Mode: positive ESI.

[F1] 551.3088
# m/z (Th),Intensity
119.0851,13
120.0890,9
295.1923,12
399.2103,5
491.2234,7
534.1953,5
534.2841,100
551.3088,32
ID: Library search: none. No confident formula. Neutral losses: NH3 to 534.2841. By mass alone: 119.0851 C9H11+. RT = 2.2 min

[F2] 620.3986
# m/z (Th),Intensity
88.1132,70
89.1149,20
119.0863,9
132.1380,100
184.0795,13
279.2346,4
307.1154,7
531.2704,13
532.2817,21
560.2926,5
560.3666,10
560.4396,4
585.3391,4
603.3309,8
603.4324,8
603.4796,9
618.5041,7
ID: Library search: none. No confident formula. By mass alone: 132.1380 C7H18NO+, 119.0863 C9H11+. RT = 2.2 min

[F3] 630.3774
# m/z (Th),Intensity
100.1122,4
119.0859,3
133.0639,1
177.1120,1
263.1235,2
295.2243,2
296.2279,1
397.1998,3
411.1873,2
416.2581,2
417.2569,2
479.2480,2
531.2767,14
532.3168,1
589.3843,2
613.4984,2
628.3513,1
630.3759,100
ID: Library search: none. No confident formula. By mass alone: 119.0859 C9H11+, 100.1122 C6H14N+. RT = 2.2 min

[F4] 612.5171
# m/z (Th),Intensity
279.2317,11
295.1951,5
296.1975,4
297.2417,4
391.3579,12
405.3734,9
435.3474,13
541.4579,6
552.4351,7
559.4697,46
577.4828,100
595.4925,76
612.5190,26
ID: Ion C36H70NO6+, likely [M+NH4]+ of C36H66O6; structure open. (p = 0.86). RT = 2.2 min.
Peaks: 279.2317: C18H31O2+; 297.2417: C18H33O3+; 391.3579: C26H47O2+; 405.3734: C27H49O2+; 541.4579: C36H61O3+ (H9NO3 lost); 559.4697: C36H63O4+ (2 H2O + NH3 lost); 577.4828: C36H65O5+ (H2O + NH3 lost); 595.4925: C36H67O6+ (NH3 lost); 612.5190: C36H70NO6+ (precursor)

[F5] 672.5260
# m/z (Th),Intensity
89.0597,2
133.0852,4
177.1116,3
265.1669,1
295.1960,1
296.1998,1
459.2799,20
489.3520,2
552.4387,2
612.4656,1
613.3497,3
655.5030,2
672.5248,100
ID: Ion C34H74NO11+, likely [M+NH4]+ of C34H70O11; structure open. Class: Organooxygen compounds. (p = 0.86). RT = 2.2 min.
Chance of each structure for C34H70O11 [M+NH4]+: CCCCCCCCCCCCCCOCCOCCOCCOCCOCCOCCOCCOCCOCCOCCO, p=35%; CCCCCCCCCCCCC(C)OCCOCCOCCOCCOCCOCCOCCOCCOCCOCCO (in silico), p=5%; none of these, p=60%
Peaks: 89.0597: C4H9O2+; 133.0852: C6H13O3+; 177.1116: C8H17O4+; 296.1998: C20H26NO+; 459.2799: C20H43O11+; 552.4387: C33H60O6+•; 612.4656: C31H66NO10+ (C3H8O lost); 672.5248: C34H74NO11+ (precursor)

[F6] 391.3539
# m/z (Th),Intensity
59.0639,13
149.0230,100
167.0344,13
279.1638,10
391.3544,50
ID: Tentative composition C21H47N2O4+. This ion alone may not settle the call. RT = 2.3 min

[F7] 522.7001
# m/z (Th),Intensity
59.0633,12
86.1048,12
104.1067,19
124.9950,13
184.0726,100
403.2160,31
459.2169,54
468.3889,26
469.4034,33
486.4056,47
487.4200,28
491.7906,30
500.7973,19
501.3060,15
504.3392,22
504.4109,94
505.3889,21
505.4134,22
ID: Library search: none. No confident formula. By mass alone: 104.1067 C5H14NO+. Commonly read as 104.1067 (choline), though other structures fit. RT = 2.4 min

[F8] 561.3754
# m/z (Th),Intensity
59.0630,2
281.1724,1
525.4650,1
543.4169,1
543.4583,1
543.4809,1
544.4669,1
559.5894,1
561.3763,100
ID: Tentative composition C28H58KO8+. This ion alone may not settle the call. RT = 2.4 min

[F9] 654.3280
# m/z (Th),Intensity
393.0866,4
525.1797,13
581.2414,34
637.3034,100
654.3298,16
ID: [M+NH4]+ of C33H50O8P2; best candidate, uncertain: CC(C)(C)c1ccc(OP2(=O)OCC3(CO2)COP(=O)(Oc2ccc(C(C)(C)C)cc2C(C)(C)C)OC3)c(C(C)(C)C)c1. (p = 0.63). RT = 2.5 min.
Chance of each structure for C33H50O8P2 [M+NH4]+: CC(C)(C)c1ccc(OP2(=O)OCC3(CO2)COP(=O)(Oc2ccc(C(C)(C)C)cc2C(C)(C)C)OC3)c(C(C)(C)C)c1, p=63%; none of these, p=37%
Peaks: 393.0866: C15H23O8P2+; 525.1797: C25H35O8P2+; 581.2414: C29H43O8P2+ (C4H11N lost); 637.3034: C33H51O8P2+ (NH3 lost); 654.3298: C33H54NO8P2+ (precursor)

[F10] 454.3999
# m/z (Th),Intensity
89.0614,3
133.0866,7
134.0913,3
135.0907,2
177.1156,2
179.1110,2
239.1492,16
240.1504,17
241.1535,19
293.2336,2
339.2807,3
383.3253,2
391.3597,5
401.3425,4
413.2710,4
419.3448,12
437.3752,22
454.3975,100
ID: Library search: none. No confident formula. Neutral losses: NH3 to 437.3752. By mass alone: 135.0907 C8H11N2+, 133.0866 C6H13O3+. Commonly read as 133.0866 (polyethylene glycol unit), though other structures fit. RT = 2.5 min

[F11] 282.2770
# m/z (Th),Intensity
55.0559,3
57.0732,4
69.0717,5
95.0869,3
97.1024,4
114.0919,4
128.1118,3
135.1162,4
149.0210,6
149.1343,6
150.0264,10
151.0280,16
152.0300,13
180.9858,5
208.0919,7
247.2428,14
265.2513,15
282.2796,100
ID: Tentative composition C18H36NO+. RT = 2.7 min

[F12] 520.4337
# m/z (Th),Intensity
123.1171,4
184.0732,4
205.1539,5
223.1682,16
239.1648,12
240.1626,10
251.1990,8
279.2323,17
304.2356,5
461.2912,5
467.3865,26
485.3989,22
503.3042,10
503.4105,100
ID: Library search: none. Formula candidates: C32H58NO4+, score 0.71. If right, neutral C32H54O4, [M+NH4]+. Under C32H58NO4+: fragments: 503.4105 C32H55O4+, 485.3989 C32H53O3+, 467.3865 C32H51O2+, 279.2323 C18H31O2+, 251.1990 C16H27O2+, 239.1648 C14H23O3+, 223.1682 C14H23O2+, 123.1171 C9H15+. Neutral losses: H2O + NH3 to 485.3989. RT = 2.9 min

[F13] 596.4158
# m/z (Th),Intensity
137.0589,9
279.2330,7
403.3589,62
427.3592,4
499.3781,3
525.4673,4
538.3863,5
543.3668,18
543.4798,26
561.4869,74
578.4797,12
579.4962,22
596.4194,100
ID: Tentative composition C33H58NO8+. RT = 2.9 min

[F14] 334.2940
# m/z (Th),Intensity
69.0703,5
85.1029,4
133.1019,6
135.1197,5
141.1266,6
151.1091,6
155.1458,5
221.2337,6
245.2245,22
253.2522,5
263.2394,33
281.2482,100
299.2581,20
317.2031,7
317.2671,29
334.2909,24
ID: Tentative composition C18H40NO4+. This ion alone may not settle the call. (p = 0.77). RT = 2.9 min.
Peaks: 69.0703: C5H9+; 133.1019: C10H13+; 141.1266: C9H17O+; 253.2522: C17H33O+ (CH7NO3 lost); 281.2482: C18H33O2+ (2 H2O + NH3 lost); 299.2581: C18H35O3+ (H2O + NH3 lost); 317.2671: C18H37O4+ (NH3 lost)

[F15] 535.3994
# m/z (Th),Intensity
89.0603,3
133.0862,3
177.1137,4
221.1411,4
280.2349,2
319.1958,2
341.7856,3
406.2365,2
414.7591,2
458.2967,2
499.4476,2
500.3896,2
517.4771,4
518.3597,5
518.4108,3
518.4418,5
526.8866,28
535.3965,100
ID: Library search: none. No confident formula. By mass alone: 133.0862 C6H13O3+, 89.0603 C4H9O2+. RT = 2.9 min

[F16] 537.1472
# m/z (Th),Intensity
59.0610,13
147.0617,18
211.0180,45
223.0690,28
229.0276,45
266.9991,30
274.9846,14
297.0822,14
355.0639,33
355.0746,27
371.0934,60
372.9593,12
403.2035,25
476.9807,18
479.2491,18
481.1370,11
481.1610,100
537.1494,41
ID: Likely siloxane background ion. A better scan would help confirm this. (p = 0.91). RT = 2.9 min

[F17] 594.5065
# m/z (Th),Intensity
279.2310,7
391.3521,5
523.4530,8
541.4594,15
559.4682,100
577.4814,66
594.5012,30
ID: Tentative composition C36H68NO5+. This ion alone may not settle the call. RT = 2.9 min

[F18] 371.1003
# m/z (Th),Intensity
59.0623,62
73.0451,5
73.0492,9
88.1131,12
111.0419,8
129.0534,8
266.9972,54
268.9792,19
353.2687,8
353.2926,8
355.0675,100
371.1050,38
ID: Likely siloxane background ion. (p = 0.95). RT = 3.0 min

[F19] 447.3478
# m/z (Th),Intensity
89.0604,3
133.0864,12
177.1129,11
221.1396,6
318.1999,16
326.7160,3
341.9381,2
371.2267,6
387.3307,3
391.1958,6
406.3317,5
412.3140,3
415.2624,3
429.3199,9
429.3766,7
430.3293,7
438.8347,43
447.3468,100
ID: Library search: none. No confident formula. By mass alone: 133.0864 C6H13O3+, 89.0604 C4H9O2+. Commonly read as 133.0864 (polyethylene glycol unit), though other structures fit. RT = 3.0 min

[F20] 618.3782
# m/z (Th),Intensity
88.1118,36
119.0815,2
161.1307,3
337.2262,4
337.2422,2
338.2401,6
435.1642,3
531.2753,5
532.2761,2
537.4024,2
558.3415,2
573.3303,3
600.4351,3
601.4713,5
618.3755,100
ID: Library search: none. No confident formula. By mass alone: 119.0815 C4H11N2O2+, 88.1118 C5H14N+. RT = 3.0 min

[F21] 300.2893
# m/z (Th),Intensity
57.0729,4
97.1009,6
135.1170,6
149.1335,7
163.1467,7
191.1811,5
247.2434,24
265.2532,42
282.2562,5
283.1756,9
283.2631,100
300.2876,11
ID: Tentative composition C18H38NO2+. This ion alone may not settle the call. (p = 0.86). RT = 3.1 min.
Peaks: 97.1009: C7H13+; 135.1170: C10H15+; 265.2532: C18H33O+ (H2O + NH3 lost); 283.2631: C18H35O2+ (NH3 lost); 300.2876: C18H38NO2+ (precursor)

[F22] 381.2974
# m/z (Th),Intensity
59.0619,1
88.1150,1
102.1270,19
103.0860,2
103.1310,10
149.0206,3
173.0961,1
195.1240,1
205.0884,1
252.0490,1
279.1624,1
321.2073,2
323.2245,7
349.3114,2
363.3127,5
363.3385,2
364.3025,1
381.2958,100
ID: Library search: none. No confident formula. By mass alone: 103.0860 C4H11N2O+, 102.1270 C6H16N+. RT = 3.1 min

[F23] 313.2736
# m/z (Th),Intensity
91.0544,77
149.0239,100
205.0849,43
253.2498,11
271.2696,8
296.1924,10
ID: Tentative composition C19H37O3+. Possibly formed in the source. RT = 3.1 min

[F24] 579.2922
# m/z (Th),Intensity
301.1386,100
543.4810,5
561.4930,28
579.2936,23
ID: Tentative composition C32H44NaO8+. A better scan would help confirm this. RT = 3.2 min

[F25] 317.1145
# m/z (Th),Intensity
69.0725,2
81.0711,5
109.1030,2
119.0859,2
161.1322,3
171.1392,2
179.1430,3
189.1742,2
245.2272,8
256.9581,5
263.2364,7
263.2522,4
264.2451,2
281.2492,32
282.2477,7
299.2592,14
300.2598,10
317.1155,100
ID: Tentative composition C16H22KO4+. This ion alone may not settle the call. RT = 3.2 min

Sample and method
This injection: method: reversed-phase LC-MS positive mode QTOF; run type: pooled QC
Data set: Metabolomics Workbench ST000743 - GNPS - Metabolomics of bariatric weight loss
Keywords: Metabolomics Workbench, ST000743, MS analysis
MassIVE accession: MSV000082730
